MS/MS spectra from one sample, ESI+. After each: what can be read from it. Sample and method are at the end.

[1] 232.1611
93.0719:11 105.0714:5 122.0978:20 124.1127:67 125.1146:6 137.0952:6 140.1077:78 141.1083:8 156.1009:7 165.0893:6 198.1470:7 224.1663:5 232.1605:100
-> Not annotated. RT 159 s.

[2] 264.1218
108.0809:10[C7H10N+] 117.0340:4 121.0294:40[C7H5O2+] 122.0334:3 123.0366:3 126.0921:14[C7H12NO+] 134.0383:2 145.0282:35[C9H5O2+] 146.0319:2 149.0594:6[C9H9O2+] 163.0374:3 177.0545:100[C10H9O3+ loss of C4H9NO] 178.0580:8 264.1219:32[C14H18NO4+ (precursor)]
-> C14H18NO4+; most likely C14H17NO4 as [M+H]+. No structure assigned. Confidence 0.88. RT 93 s.

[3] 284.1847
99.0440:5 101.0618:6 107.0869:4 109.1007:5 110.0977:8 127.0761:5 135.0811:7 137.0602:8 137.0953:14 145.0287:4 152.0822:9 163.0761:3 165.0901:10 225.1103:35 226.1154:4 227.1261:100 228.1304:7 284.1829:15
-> Fragments with one fitting formula: 135.0811 C9H11O+, 109.1007 C8H13+. RT 161 s.

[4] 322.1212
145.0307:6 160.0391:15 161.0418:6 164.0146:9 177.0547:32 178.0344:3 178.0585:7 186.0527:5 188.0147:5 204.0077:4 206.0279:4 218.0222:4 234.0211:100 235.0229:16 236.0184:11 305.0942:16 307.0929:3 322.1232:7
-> Tentative formulas, best first: C15H20N3O3S+ (55% of fragment height). If C15H20N3O3S+: peaks explained: 305.0942 C15H17N2O3S+, 234.0211 C11H8NO3S+, 206.0279 C10H8NO2S+, 177.0547 C10H9O3+, 160.0391 C9H6NO2+. Neutral losses: NH3 to 305.0942. RT 127 s.

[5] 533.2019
161.0591:14[C10H9O2+] 167.0703:100[C9H11O3+] 168.0724:11 175.0756:54[C11H11O2+] 176.0770:11 187.0756:16[C12H11O2+] 191.0684:11 193.0844:26 199.0744:17[C13H11O2+] 233.0909:12 281.1143:20 289.0846:14[C19H13O3+] 309.1095:24 310.1120:9 321.1110:19[C20H17O4+] 341.1359:28 353.1368:32[C21H21O5+] 354.1372:9
-> Tentative composition C27H33O11+. This scan alone may not settle the call. Confidence 0.51. RT 181 s.

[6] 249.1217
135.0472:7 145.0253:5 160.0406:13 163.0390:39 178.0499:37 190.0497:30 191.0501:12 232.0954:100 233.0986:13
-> Neutral losses: NH3 to 232.0954, C3H9N to 190.0497. RT 68 s.

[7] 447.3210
96.0817:5[C6H10N+] 124.1125:58 125.1157:4 163.0377:2 177.0546:2 224.1608:3 287.0513:8 299.0544:2 324.2163:10[C18H30NO4+] 325.2205:2 329.0630:2 447.3200:100[C26H43N2O4+ (precursor)]
-> [2M+H]+ of C13H21NO2; best candidate, uncertain: Tropigline, CC=C(C)C(=O)OC1CC2CCC(C1)N2C. Likely class: Tropane alkaloids. This ion alone may not settle the call. Confidence 0.51. RT 171 s.

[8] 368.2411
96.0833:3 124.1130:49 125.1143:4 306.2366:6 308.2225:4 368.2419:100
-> Tentative formulas, best first: C20H34NO5+ (59% of fragment height). RT 182 s.

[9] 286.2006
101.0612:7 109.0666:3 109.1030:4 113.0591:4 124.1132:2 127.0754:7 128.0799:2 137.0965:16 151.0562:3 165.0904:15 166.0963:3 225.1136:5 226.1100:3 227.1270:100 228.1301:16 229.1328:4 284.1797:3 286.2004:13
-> Tentative formulas, best first: C15H28NO4+ (37% of fragment height). Neutral losses: C3H9N to 227.1270. Fragments with one fitting formula: 137.0965 C9H13O+. RT 162 s.

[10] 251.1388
117.0340:4[C8H5O+] 135.0448:11[C8H7O2+ (*C=Cc1ccc(O)c(O)c1)] 145.0284:12 163.0393:100[C9H7O3+ caffeoyl acylium] 164.0419:10 234.1115:6[C13H16NO3+ loss of NH3] 251.1381:2[C13H19N2O3+ (precursor)]
-> [M+H]+ of C13H18N2O3, probably Caffeoyl putrescin, NCCCCNC(=O)C=Cc1ccc(O)c(O)c1. Likely class: Cinnamic acids and derivatives. Confidence 0.88. RT 57 s.
Possible structures for C13H18N2O3 [M+H]+ (probability): Caffeoyl putrescin, NCCCCNC(=O)C=Cc1ccc(O)c(O)c1, p=0.88; not listed, p=0.12

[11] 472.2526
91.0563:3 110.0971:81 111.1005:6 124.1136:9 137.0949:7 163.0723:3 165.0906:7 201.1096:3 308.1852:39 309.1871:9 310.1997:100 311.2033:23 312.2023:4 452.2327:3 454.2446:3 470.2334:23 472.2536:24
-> Neutral losses: C6H10O5 to 310.1997. Fragments with one fitting formula: 110.0971 C7H12N+. RT 162 s.

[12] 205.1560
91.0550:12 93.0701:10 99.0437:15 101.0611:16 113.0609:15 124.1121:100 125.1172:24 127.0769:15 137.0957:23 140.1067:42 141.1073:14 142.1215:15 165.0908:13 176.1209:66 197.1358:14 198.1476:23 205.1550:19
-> Not annotated. RT 151 s.

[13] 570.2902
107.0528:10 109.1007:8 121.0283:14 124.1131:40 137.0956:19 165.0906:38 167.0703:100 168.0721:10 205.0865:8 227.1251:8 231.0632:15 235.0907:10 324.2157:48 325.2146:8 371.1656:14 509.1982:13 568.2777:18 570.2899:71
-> Fragments with one fitting formula: 109.1007 C8H13+. RT 179 s.

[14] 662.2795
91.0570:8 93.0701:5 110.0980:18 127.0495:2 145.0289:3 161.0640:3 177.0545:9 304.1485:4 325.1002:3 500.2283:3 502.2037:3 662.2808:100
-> Neutral losses: C6H10O5 to 500.2283. Fragments with one fitting formula: 127.0495 C5H7N2O2+, 93.0701 C7H9+. RT 150 s.

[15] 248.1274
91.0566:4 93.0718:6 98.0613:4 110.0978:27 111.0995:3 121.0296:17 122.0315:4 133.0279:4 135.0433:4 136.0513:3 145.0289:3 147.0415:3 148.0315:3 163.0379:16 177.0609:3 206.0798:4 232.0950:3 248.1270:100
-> The ion is C14H18NO3+. This scan alone may not settle the call. RT 122 s.

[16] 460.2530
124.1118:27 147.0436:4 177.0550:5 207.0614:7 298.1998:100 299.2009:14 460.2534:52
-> Neutral losses: C6H10O5 to 298.1998. RT 141 s.

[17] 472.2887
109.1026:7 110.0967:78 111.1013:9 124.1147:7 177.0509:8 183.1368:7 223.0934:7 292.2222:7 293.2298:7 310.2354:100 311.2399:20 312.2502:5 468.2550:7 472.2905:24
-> Neutral losses: C6H10O5 to 310.2354. Fragments with one fitting formula: 110.0967 C7H12N+. RT 180 s.

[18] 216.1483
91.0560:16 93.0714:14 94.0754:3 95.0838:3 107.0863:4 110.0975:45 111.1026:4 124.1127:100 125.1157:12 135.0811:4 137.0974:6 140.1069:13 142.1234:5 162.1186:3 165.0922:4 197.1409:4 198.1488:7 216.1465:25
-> Fragments with one fitting formula: 142.1234 C8H16NO+. RT 170 s.

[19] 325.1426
91.0576:6 119.0871:7 124.1137:8 129.0691:9[C10H9+] 131.0501:15[C9H7O+] 135.0785:6 137.0607:28[C8H9O2+] 147.0802:11[C10H11O+] 160.0539:6 161.0581:8 163.0738:14 169.0680:5 175.0743:100[C11H11O2+] 176.0758:15
-> The ion is C20H21O4+. This scan alone may not settle the call. Confidence 0.96. RT 166 s.

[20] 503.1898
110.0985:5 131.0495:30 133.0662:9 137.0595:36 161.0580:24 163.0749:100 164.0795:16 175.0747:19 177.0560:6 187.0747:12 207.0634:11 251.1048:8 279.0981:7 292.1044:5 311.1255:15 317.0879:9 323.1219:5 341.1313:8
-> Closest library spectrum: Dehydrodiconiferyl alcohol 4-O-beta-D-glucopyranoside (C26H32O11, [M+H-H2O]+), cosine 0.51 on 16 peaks; too weak to name it. RT 153 s.

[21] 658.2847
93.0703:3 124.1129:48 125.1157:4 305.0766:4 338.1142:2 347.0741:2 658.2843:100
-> Fragments with one fitting formula: 93.0703 C7H9+. RT 182 s.

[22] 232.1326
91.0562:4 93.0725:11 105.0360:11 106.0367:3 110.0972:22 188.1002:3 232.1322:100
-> Tentative composition C14H18NO2+. The call may need more than this one scan. RT 166 s.

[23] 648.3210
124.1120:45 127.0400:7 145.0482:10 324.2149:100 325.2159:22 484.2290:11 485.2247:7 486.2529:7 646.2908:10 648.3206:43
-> Neutral losses: C12H20O10 to 324.2149. RT 155 s.

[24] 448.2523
109.1004:8[C8H13+] 110.0969:11[C7H12N+] 137.0947:16[C7H11N3+•] 155.1044:5[C7H16NaO2+] 165.0902:27[C10H13O2+] 166.0934:6 225.1107:8 227.1262:100 228.1283:13 229.1240:5 278.1373:9 284.1837:40 285.1879:10 286.1996:39 287.2043:9 371.1681:9 389.1777:10[C17H26N4NaO5+ loss of C3H9N] 448.2502:65[C20H35N5NaO5+ (precursor)]
-> Tentative composition C20H35N5NaO5+. This ion alone may not settle the call. Confidence 0.65. RT 139 s.

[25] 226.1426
91.0553:10 93.0701:15[C7H9+] 95.0864:6[C7H11+] 124.1127:100 125.1150:10 128.0716:23[C6H10NO2+ loss of C6H10O] 140.1070:8[C8H14NO+ loss of C4H6O2] 142.1227:6[C8H16NO+ loss of C4H4O2] 146.0806:9[C6H12NO3+ loss of C6H8] 198.1469:11 203.1414:6 224.1601:13 226.1417:28[C12H20NO3+ (precursor)]
-> Tentative composition C12H20NO3+. Confidence 0.76. RT 164 s.

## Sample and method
Sample origin: Capsicum annuum
Acquired on: maXis
Method: maXis QTOF, C18, positive mode
Material: stem
Title: 3D Nightshade MaXis
Tags: Plant, Metabolomics, Untargeted Metabolomics, Nightshade
